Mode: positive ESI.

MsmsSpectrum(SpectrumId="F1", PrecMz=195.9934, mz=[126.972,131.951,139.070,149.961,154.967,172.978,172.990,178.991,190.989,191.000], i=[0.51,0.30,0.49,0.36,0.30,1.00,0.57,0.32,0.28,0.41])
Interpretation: Reads as inorganic or metal-containing ion. Confidence 0.80. tR 6.9 min.

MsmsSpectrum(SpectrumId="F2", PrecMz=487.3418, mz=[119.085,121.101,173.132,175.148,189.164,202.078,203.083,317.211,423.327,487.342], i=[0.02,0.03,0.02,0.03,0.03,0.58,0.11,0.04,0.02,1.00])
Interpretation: C30H47O5+; most likely C30H46O5 as [M+H]+. No structure assigned. Confidence 0.72. tR 7.1 min.
Annotated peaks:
- m/z 487.342 C30H47O5+ (precursor)
- m/z 317.211 C20H29O3+ loss of C10H18O2
- m/z 189.164 C14H21+
- m/z 175.148 C13H19+
- m/z 121.101 C9H13+

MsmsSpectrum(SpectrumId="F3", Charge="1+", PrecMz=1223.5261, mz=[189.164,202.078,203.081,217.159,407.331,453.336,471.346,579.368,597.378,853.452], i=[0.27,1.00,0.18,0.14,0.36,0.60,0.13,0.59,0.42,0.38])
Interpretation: No confident match or formula. tR 7.1 min.

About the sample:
MS platform: Orbitrap Exploris 480
Method: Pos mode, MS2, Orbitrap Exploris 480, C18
Run type: blank
Dataset: DOM Interlab Ring Trial LCMS - Lab 26
